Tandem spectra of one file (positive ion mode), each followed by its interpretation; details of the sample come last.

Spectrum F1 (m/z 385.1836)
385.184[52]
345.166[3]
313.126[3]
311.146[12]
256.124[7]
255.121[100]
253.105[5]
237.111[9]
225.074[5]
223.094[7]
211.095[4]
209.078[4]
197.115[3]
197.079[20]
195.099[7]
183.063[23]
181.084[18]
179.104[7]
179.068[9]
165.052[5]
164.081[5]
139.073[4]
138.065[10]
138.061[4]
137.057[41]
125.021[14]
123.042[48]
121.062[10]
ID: Best ion formula, uncertain: C17H30NaO8+. Confidence 0.60. Elutes at 10.2 min.
Peaks: 121.062 = C6H10NaO+ | 123.042 = C5H8NaO2+ | 125.021 = C4H6NaO3+ | 137.057 = C6H10NaO2+ | 139.073 = C6H12NaO2+ | 165.052 = C7H10NaO3+ | 179.068 = C8H12NaO3+ | 179.104 = C9H16NaO2+ | 181.084 = C8H14NaO3+ | 183.063 = C7H12NaO4+ | 195.099 = C9H16NaO3+ | 197.079 = C8H14NaO4+ | 211.095 = C9H16NaO4+ | 223.094 = C10H16NaO4+ | 225.074 = C9H14NaO5+ | 237.111 = C11H18NaO4+ | 253.105 = C11H18NaO5+ | 255.121 = C11H20NaO5+ | 311.146 = C14H24NaO6+ (C3H6O2 lost) | 385.184 = C17H30NaO8+ precursor

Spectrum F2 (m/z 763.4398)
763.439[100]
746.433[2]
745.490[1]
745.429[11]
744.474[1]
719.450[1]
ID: Likely Nigericin, COC1CC(CC2CCC(C)C(C(C)C(=O)O)O2)OC2(OC(C)(C3CCC(C)(C4OC(C5OC(O)(CO)C(C)CC5C)CC4C)O3)CC2C)C1C or a close isomer (C40H68O11, [M+K]+). This ion alone may not settle the call. Confidence 0.86. Elutes at 9.0 min.
Peaks: 719.450 = C39H68KO9+ (CO2 lost) | 745.429 = C40H66KO10+ (H2O lost) | 763.439 = C40H68KO11+ precursor

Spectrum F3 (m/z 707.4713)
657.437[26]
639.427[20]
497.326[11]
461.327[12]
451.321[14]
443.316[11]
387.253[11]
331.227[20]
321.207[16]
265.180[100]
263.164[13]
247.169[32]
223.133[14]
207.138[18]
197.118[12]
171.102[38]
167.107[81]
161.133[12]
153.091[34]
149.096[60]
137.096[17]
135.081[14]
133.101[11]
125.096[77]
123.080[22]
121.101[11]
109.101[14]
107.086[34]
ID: The ion is C40H67O10+. Confidence 1.00. Elutes at 9.0 min.
Peaks: 107.086 = C8H11+ | 109.101 = C8H13+ | 121.101 = C9H13+ | 123.080 = C8H11O+ | 125.096 = C8H13O+ | 133.101 = C10H13+ | 135.081 = C9H11O+ | 137.096 = C9H13O+ | 149.096 = C10H13O+ | 153.091 = C9H13O2+ | 161.133 = C12H17+ | 167.107 = C10H15O2+ | 171.102 = C9H15O3+ | 197.118 = C11H17O3+ | 207.138 = C13H19O2+ | 223.133 = C13H19O3+ | 247.169 = C16H23O2+ | 263.164 = C16H23O3+ | 265.180 = C16H25O3+ | 321.207 = C19H29O4+ | 331.227 = C21H31O3+ | 387.253 = C24H35O4+ | 443.316 = C28H43O4+ | 461.327 = C28H45O5+ | 639.427 = C39H59O7+ (CH8O3 lost) | 657.437 = C39H61O8+ (CH6O2 lost)
Ranked candidates: Nigericin, COC1CC(CC2CCC(C)C(C(C)C(=O)O)O2)OC2(OC(C)(C3CCC(C)(C4OC(C5OC(O)(CO)C(C)CC5C)CC4C)O3)CC2C)C1C as [M+H-H2O]+ (0.20) | COC1CC(CC2CCC(C)C(C(C)C(=O)O)O2)OC2(OC(C)(C3CCC(C)(C4OC(C5OC(C=O)C(C)CC5C)CC4C)O3)CC2C)C1C as [M+H]+ (0.12) | Abierixin, COC1CC(CC(O)CCC(C)C=C(C)C(=O)O)OC2(OC(C)(C3CCC(C)(C4OC(C5OC(O)(CO)C(C)CC5C)CC4C)O3)CC2C)C1C as [M+H-H2O]+ (0.06) | none of these (0.62)

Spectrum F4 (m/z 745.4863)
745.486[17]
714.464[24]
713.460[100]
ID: Ion C41H70NaO10+, likely [M+Na]+ of C41H70O10; structure open. Confidence 0.79. Elutes at 9.7 min.
Peaks: 713.460 = C40H66NaO9+ (CH4O lost) | 745.486 = C41H70NaO10+ precursor

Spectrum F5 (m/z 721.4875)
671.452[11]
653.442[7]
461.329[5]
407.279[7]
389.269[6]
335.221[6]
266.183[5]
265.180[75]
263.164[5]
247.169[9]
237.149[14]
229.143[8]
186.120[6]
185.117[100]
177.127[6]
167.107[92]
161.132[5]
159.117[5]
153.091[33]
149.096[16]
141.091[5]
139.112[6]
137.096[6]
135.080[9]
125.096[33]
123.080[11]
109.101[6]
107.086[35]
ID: Ion C41H69O10+, likely [M+H]+ of C41H68O10; structure open. Confidence 0.80. Elutes at 8.7 min.
Peaks: 107.086 = C8H11+ | 109.101 = C8H13+ | 123.080 = C8H11O+ | 125.096 = C8H13O+ | 135.080 = C9H11O+ | 137.096 = C9H13O+ | 139.112 = C9H15O+ | 141.091 = C8H13O2+ | 149.096 = C10H13O+ | 153.091 = C9H13O2+ | 159.117 = C12H15+ | 161.132 = C12H17+ | 167.107 = C10H15O2+ | 177.127 = C12H17O+ | 185.117 = C10H17O3+ | 229.143 = C12H21O4+ | 237.149 = C14H21O3+ | 247.169 = C16H23O2+ | 263.164 = C16H23O3+ | 265.180 = C16H25O3+ | 335.221 = C20H31O4+ | 389.269 = C24H37O4+ | 407.279 = C24H39O5+ | 653.442 = C40H61O7+ (CH8O3 lost) | 671.452 = C40H63O8+ (CH6O2 lost)
Ranked candidates for C41H68O10 [M+H]+: COC(=O)C(C)C1OC(CC2CC(OC)C(C)C3(O2)OC(C)(C2CCC(C)(C4OC(C5OC(C=O)C(C)CC5C)CC4C)O2)CC3C)CCC1C (in silico) (0.10) | none of these (0.90)

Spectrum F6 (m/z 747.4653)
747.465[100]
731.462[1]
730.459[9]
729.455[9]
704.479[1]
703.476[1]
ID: The ion is C40H68NaO11+. This ion alone may not settle the call. Elutes at 8.9 min.

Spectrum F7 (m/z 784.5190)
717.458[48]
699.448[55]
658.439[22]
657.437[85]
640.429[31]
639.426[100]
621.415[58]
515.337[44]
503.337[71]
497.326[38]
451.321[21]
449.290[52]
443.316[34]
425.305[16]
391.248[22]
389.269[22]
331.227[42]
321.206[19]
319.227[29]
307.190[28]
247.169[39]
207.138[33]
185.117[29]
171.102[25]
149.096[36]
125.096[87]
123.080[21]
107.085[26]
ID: Tentatively COC1CC(CC2CCC(C)C(C(C)C(=O)O)O2)OC2(OC(C)(C3CCC(C)(C4OC(C5OC(O)(COC(C)=O)C(C)CC5C)CC4C)O3)CC2C)C1C or a related isomer (C42H70O12, [M+NH4]+). Confidence 0.51. Elutes at 9.2 min.
Peaks: 107.085 = C8H11+ | 123.080 = C8H11O+ | 125.096 = C8H13O+ | 149.096 = C10H13O+ | 171.102 = C9H15O3+ | 185.117 = C10H17O3+ | 207.138 = C13H19O2+ | 247.169 = C16H23O2+ | 307.190 = C18H27O4+ | 319.227 = C20H31O3+ | 321.206 = C19H29O4+ | 331.227 = C21H31O3+ | 389.269 = C24H37O4+ | 391.248 = C23H35O5+ | 425.305 = C28H41O3+ | 443.316 = C28H43O4+ | 449.290 = C26H41O6+ | 503.337 = C30H47O6+ | 621.415 = C39H57O6+ | 639.426 = C39H59O7+ | 657.437 = C39H61O8+ | 699.448 = C41H63O9+ (CH11NO3 lost) | 717.458 = C41H65O10+ (CH9NO2 lost)
Ranked candidates for C42H70O12 [M+NH4]+: COC1CC(CC2CCC(C)C(C(C)C(=O)O)O2)OC2(OC(C)(C3CCC(C)(C4OC(C5OC(O)(COC(C)=O)C(C)CC5C)CC4C)O3)CC2C)C1C (0.13) | none of these (0.87)

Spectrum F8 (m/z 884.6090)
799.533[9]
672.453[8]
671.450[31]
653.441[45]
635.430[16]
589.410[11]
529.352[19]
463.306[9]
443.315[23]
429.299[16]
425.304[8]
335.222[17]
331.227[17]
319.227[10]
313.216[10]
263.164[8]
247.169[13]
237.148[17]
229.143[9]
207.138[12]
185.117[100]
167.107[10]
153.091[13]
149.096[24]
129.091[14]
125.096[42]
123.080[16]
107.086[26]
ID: By mass alone: 149.096 C10H13O+, 129.091 C7H13O2+, 125.096 C8H13O+, 123.080 C8H11O+, 107.086 C8H11+. No confident formula. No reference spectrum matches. Elutes at 9.0 min.

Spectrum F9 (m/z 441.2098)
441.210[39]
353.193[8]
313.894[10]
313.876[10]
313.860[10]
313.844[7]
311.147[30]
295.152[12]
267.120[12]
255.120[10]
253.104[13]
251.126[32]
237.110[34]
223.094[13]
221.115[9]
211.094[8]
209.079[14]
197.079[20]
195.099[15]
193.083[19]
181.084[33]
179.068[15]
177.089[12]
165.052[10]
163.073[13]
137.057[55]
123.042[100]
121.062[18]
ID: Ion C20H34NaO9+, likely [M+Na]+ of C20H34O9; structure open. Confidence 0.85. Elutes at 10.5 min.
Peaks: 121.062 = C6H10NaO+ | 123.042 = C5H8NaO2+ | 137.057 = C6H10NaO2+ | 163.073 = C8H12NaO2+ | 165.052 = C7H10NaO3+ | 177.089 = C9H14NaO2+ | 179.068 = C8H12NaO3+ | 181.084 = C8H14NaO3+ | 193.083 = C9H14NaO3+ | 195.099 = C9H16NaO3+ | 197.079 = C8H14NaO4+ | 209.079 = C9H14NaO4+ | 211.094 = C9H16NaO4+ | 221.115 = C11H18NaO3+ | 223.094 = C10H16NaO4+ | 237.110 = C11H18NaO4+ | 251.126 = C12H20NaO4+ | 253.104 = C11H18NaO5+ | 255.120 = C11H20NaO5+ | 267.120 = C12H20NaO5+ | 295.152 = C14H24NaO5+ | 311.147 = C14H24NaO6+ | 353.193 = C17H30NaO6+ (C3H4O3 lost) | 441.210 = C20H34NaO9+ precursor

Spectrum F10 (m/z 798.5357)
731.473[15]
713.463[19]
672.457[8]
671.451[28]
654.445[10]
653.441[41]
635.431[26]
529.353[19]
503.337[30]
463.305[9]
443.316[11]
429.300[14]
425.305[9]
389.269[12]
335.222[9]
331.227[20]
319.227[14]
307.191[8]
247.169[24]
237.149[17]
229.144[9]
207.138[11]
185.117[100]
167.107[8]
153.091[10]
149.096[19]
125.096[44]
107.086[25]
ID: Tentatively COC(=O)C(C)C1OC(CC2CC(OC)C(C)C3(O2)OC(C)(C2CCC(C)(C4OC(C5OC(O)(COC(C)=O)C(C)CC5C)CC4C)O2)CC3C)CCC1C or a related isomer (C43H72O12, [M+NH4]+). Confidence 0.52. Elutes at 8.9 min.
Peaks: 107.086 = C8H11+ | 125.096 = C8H13O+ | 149.096 = C10H13O+ | 153.091 = C9H13O2+ | 167.107 = C10H15O2+ | 185.117 = C10H17O3+ | 207.138 = C13H19O2+ | 229.144 = C12H21O4+ | 237.149 = C14H21O3+ | 247.169 = C16H23O2+ | 307.191 = C18H27O4+ | 319.227 = C20H31O3+ | 331.227 = C21H31O3+ | 335.222 = C20H31O4+ | 389.269 = C24H37O4+ | 425.305 = C28H41O3+ | 429.300 = C27H41O4+ | 443.316 = C28H43O4+ | 463.305 = C27H43O6+ | 503.337 = C30H47O6+ | 635.431 = C40H59O6+ | 653.441 = C40H61O7+ | 671.451 = C40H63O8+ | 713.463 = C42H65O9+ (CH11NO3 lost) | 731.473 = C42H67O10+ (CH9NO2 lost)
Ranked candidates for C43H72O12 [M+NH4]+: COC(=O)C(C)C1OC(CC2CC(OC)C(C)C3(O2)OC(C)(C2CCC(C)(C4OC(C5OC(O)(COC(C)=O)C(C)CC5C)CC4C)O2)CC3C)CCC1C (0.35) | none of these (0.65)

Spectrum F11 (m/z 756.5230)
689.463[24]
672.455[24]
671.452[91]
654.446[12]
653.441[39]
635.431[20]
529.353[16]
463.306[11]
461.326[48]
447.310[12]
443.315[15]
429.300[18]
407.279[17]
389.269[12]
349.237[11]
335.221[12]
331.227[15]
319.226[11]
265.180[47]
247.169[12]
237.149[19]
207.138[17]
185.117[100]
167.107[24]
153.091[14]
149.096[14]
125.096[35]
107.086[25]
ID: Tentatively COCC1(O)OC(C2CC(C)C(C3(C)CCC(C4(C)CC(C)C5(OC(CC6CCC(C)C(C(C)C(=O)O)O6)CC(OC)C5C)O4)O3)O2)C(C)CC1C or a related isomer (C41H70O11, [M+NH4]+). Confidence 0.52. Elutes at 8.9 min.
Peaks: 107.086 = C8H11+ | 125.096 = C8H13O+ | 149.096 = C10H13O+ | 153.091 = C9H13O2+ | 167.107 = C10H15O2+ | 185.117 = C10H17O3+ | 207.138 = C13H19O2+ | 237.149 = C14H21O3+ | 247.169 = C16H23O2+ | 265.180 = C16H25O3+ | 319.226 = C20H31O3+ | 331.227 = C21H31O3+ | 335.221 = C20H31O4+ | 349.237 = C21H33O4+ | 389.269 = C24H37O4+ | 407.279 = C24H39O5+ | 447.310 = C27H43O5+ | 461.326 = C28H45O5+ | 463.306 = C27H43O6+ | 653.441 = C40H61O7+ | 671.452 = C40H63O8+ (CH11NO3 lost) | 689.463 = C40H65O9+ (CH9NO2 lost)
Ranked candidates for C41H70O11 [M+NH4]+: COC(=O)C(C)C1OC(CC2CC(OC)C(C)C3(O2)OC(C)(C2CCC(C)(C4OC(C5OC(O)(CO)C(C)CC5C)CC4C)O2)CC3C)CCC1C (in silico) (0.06) | COC1CC(CC2CCC(C)C(C(C)C(=O)O)O2)OC2(OC(C)(C3CCC(C)(C4OC(C5OC(CO)(OC)C(C)CC5C)CC4C)O3)CC2C)C1C (0.05) | COCC1(O)OC(C2CC(C)C(C3(C)CCC(C4(C)CC(C)C5(OC(CC6CCC(C)C(C(C)C(=O)O)O6)CC(OC)C5C)O4)O3)O2)C(C)CC1C (0.04) | none of these (0.85)

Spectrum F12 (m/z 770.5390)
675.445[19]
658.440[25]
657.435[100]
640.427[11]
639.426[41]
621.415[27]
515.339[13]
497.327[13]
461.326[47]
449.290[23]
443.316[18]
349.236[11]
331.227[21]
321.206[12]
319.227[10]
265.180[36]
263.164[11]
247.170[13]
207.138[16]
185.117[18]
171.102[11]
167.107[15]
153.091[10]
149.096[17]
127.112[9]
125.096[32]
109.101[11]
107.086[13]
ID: Ion C42H76NO11+, likely [M+NH4]+ of C42H72O11; structure open. Confidence 0.77. Elutes at 9.0 min.
Peaks: 107.086 = C8H11+ | 109.101 = C8H13+ | 125.096 = C8H13O+ | 127.112 = C8H15O+ | 149.096 = C10H13O+ | 153.091 = C9H13O2+ | 167.107 = C10H15O2+ | 171.102 = C9H15O3+ | 185.117 = C10H17O3+ | 207.138 = C13H19O2+ | 247.170 = C16H23O2+ | 263.164 = C16H23O3+ | 265.180 = C16H25O3+ | 319.227 = C20H31O3+ | 321.206 = C19H29O4+ | 331.227 = C21H31O3+ | 349.236 = C21H33O4+ | 449.290 = C26H41O6+ | 461.326 = C28H45O5+ | 639.426 = C39H59O7+ | 657.435 = C39H61O8+ | 675.445 = C39H63O9+ (C3H13NO2 lost)

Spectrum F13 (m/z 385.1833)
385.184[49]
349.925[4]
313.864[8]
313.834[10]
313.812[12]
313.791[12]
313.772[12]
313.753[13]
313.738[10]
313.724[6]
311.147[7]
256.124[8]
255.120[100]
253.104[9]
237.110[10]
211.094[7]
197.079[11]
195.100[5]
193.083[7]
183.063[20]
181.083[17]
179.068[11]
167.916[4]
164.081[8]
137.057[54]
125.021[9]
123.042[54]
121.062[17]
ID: Best ion formula, uncertain: C17H30NaO8+. Confidence 0.60. Elutes at 9.7 min.
Peaks: 121.062 = C6H10NaO+ | 123.042 = C5H8NaO2+ | 125.021 = C4H6NaO3+ | 137.057 = C6H10NaO2+ | 179.068 = C8H12NaO3+ | 181.083 = C8H14NaO3+ | 183.063 = C7H12NaO4+ | 193.083 = C9H14NaO3+ | 195.100 = C9H16NaO3+ | 197.079 = C8H14NaO4+ | 211.094 = C9H16NaO4+ | 237.110 = C11H18NaO4+ | 253.104 = C11H18NaO5+ | 255.120 = C11H20NaO5+ | 311.147 = C14H24NaO6+ (C3H6O2 lost) | 385.184 = C17H30NaO8+ precursor

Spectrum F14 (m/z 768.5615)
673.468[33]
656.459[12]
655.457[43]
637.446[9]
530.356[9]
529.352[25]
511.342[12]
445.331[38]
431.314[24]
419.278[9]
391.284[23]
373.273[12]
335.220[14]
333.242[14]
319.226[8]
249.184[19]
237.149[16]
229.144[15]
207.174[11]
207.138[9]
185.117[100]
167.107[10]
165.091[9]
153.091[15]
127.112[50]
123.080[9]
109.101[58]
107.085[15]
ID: By mass alone: 127.112 C8H15O+, 123.080 C8H11O+, 109.101 C8H13+, 107.085 C8H11+. No confident formula. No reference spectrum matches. Elutes at 9.1 min.

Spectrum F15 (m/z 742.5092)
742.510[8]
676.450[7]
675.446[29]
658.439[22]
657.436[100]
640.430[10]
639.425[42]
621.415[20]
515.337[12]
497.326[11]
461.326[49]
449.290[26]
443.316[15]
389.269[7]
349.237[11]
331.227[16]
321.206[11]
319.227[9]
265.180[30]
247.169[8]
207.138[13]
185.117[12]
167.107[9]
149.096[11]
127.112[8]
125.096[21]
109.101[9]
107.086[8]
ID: Tentatively Nigericin, COC1CC(CC2CCC(C)C(C(C)C(=O)O)O2)OC2(OC(C)(C3CCC(C)(C4OC(C5OC(O)(CO)C(C)CC5C)CC4C)O3)CC2C)C1C (C40H68O11, [M+NH4]+). Confidence 0.54. Elutes at 9.1 min.
Peaks: 107.086 = C8H11+ | 109.101 = C8H13+ | 125.096 = C8H13O+ | 127.112 = C8H15O+ | 149.096 = C10H13O+ | 167.107 = C10H15O2+ | 185.117 = C10H17O3+ | 207.138 = C13H19O2+ | 247.169 = C16H23O2+ | 265.180 = C16H25O3+ | 319.227 = C20H31O3+ | 321.206 = C19H29O4+ | 331.227 = C21H31O3+ | 349.237 = C21H33O4+ | 389.269 = C24H37O4+ | 449.290 = C26H41O6+ | 461.326 = C28H45O5+ | 639.425 = C39H59O7+ | 657.436 = C39H61O8+ (CH11NO3 lost) | 675.446 = C39H63O9+ (CH9NO2 lost) | 742.510 = C40H72NO11+ precursor
Ranked candidates for C40H68O11 [M+NH4]+: Nigericin, COC1CC(CC2CCC(C)C(C(C)C(=O)O)O2)OC2(OC(C)(C3CCC(C)(C4OC(C5OC(O)(CO)C(C)CC5C)CC4C)O3)CC2C)C1C (0.54) | Abierixin, COC1CC(CC(O)CCC(C)C=C(C)C(=O)O)OC2(OC(C)(C3CCC(C)(C4OC(C5OC(O)(CO)C(C)CC5C)CC4C)O3)CC2C)C1C (0.14) | none of these (0.32)

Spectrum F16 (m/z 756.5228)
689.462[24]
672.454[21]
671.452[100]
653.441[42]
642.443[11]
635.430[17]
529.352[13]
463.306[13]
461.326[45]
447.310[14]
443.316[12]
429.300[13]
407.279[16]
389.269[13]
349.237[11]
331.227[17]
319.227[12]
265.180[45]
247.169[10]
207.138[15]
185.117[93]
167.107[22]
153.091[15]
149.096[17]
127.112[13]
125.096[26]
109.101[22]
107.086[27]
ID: Tentatively COCC1(O)OC(C2CC(C)C(C3(C)CCC(C4(C)CC(C)C5(OC(CC6CCC(C)C(C(C)C(=O)O)O6)CC(OC)C5C)O4)O3)O2)C(C)CC1C or a related isomer (C41H70O11, [M+NH4]+). Confidence 0.52. Elutes at 9.3 min.
Peaks: 107.086 = C8H11+ | 109.101 = C8H13+ | 125.096 = C8H13O+ | 127.112 = C8H15O+ | 149.096 = C10H13O+ | 153.091 = C9H13O2+ | 167.107 = C10H15O2+ | 185.117 = C10H17O3+ | 207.138 = C13H19O2+ | 247.169 = C16H23O2+ | 265.180 = C16H25O3+ | 319.227 = C20H31O3+ | 331.227 = C21H31O3+ | 349.237 = C21H33O4+ | 389.269 = C24H37O4+ | 407.279 = C24H39O5+ | 447.310 = C27H43O5+ | 461.326 = C28H45O5+ | 463.306 = C27H43O6+ | 653.441 = C40H61O7+ | 671.452 = C40H63O8+ (CH11NO3 lost) | 689.462 = C40H65O9+ (CH9NO2 lost)
Ranked candidates for C41H70O11 [M+NH4]+: COC(=O)C(C)C1OC(CC2CC(OC)C(C)C3(O2)OC(C)(C2CCC(C)(C4OC(C5OC(O)(CO)C(C)CC5C)CC4C)O2)CC3C)CCC1C (in silico) (0.06) | COC1CC(CC2CCC(C)C(C(C)C(=O)O)O2)OC2(OC(C)(C3CCC(C)(C4OC(C5OC(CO)(OC)C(C)CC5C)CC4C)O3)CC2C)C1C (0.05) | COCC1(O)OC(C2CC(C)C(C3(C)CCC(C4(C)CC(C)C5(OC(CC6CCC(C)C(C(C)C(=O)O)O6)CC(OC)C5C)O4)O3)O2)C(C)CC1C (0.04) | none of these (0.85)

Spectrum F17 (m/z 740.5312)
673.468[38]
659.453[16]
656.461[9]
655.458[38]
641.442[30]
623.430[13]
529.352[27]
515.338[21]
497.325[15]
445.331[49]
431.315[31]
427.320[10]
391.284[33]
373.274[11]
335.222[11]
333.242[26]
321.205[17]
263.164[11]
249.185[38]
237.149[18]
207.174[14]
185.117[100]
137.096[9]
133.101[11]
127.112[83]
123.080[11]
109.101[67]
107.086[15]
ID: Tentatively Grisorixin methyl ester, COC(=O)C(C)C1OC(CC2CC(OC)C(C)C3(O2)OC(C)(C2CCC(C)(C4OC(C5OC(C)(O)C(C)CC5C)CC4C)O2)CC3C)CCC1C or a related isomer (C41H70O10, [M+NH4]+). Confidence 0.52. Elutes at 8.9 min.
Peaks: 107.086 = C8H11+ | 109.101 = C8H13+ | 123.080 = C8H11O+ | 127.112 = C8H15O+ | 133.101 = C10H13+ | 137.096 = C9H13O+ | 185.117 = C10H17O3+ | 207.174 = C14H23O+ | 237.149 = C14H21O3+ | 249.185 = C16H25O2+ | 263.164 = C16H23O3+ | 321.205 = C19H29O4+ | 333.242 = C21H33O3+ | 335.222 = C20H31O4+ | 373.274 = C24H37O3+ | 391.284 = C24H39O4+ | 431.315 = C27H43O4+ | 445.331 = C28H45O4+ | 623.430 = C39H59O6+ | 641.442 = C39H61O7+ (C2H13NO3 lost) | 655.458 = C40H63O7+ (CH11NO3 lost) | 659.453 = C39H63O8+ (C2H11NO2 lost) | 673.468 = C40H65O8+ (CH9NO2 lost)
Ranked candidates for C41H70O10 [M+NH4]+: Grisorixin methyl ester, COC(=O)C(C)C1OC(CC2CC(OC)C(C)C3(O2)OC(C)(C2CCC(C)(C4OC(C5OC(C)(O)C(C)CC5C)CC4C)O2)CC3C)CCC1C (0.09) | Nigericin, (28S)-, COC1CC(CC2CCC(C)C(C(C)C(C)=O)O2)OC2(OC(C)(C3CCC(C)(C4OC(C5OC(O)(CO)C(C)CC5C)CC4C)O3)CC2C)C1C (0.03) | none of these (0.88)

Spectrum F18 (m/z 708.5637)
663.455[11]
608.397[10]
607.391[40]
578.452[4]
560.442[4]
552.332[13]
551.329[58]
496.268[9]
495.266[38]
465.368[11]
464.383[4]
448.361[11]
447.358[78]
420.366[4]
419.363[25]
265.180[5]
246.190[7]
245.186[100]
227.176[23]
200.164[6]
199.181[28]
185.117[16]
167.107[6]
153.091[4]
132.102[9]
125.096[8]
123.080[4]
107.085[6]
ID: By mass alone: 132.102 C6H14NO2+, 125.096 C8H13O+, 107.085 C8H11+. No confident formula. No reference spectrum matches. Elutes at 8.6 min.

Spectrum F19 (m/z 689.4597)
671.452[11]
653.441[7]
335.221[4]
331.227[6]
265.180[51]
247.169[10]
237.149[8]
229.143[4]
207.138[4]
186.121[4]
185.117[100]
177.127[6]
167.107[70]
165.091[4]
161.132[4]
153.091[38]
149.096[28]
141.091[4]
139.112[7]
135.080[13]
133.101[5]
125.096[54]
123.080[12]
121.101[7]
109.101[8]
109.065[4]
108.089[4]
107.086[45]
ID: Ion C40H65O9+, likely [M+H]+ of C40H64O9; structure open. Confidence 0.74. Elutes at 8.7 min.
Peaks: 107.086 = C8H11+ | 109.065 = C7H9O+ | 109.101 = C8H13+ | 121.101 = C9H13+ | 123.080 = C8H11O+ | 125.096 = C8H13O+ | 133.101 = C10H13+ | 135.080 = C9H11O+ | 139.112 = C9H15O+ | 141.091 = C8H13O2+ | 149.096 = C10H13O+ | 153.091 = C9H13O2+ | 161.132 = C12H17+ | 167.107 = C10H15O2+ | 177.127 = C12H17O+ | 185.117 = C10H17O3+ | 207.138 = C13H19O2+ | 237.149 = C14H21O3+ | 247.169 = C16H23O2+ | 265.180 = C16H25O3+ | 331.227 = C21H31O3+ | 335.221 = C20H31O4+ | 653.441 = C40H61O7+ (2 H2O lost) | 671.452 = C40H63O8+ (H2O lost)

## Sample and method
Acquired on: Q Exactive
Preparation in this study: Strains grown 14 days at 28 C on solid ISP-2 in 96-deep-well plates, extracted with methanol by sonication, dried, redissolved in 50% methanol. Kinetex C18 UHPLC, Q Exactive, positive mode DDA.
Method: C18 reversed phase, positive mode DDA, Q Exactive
Run type: pooled QC
Dataset: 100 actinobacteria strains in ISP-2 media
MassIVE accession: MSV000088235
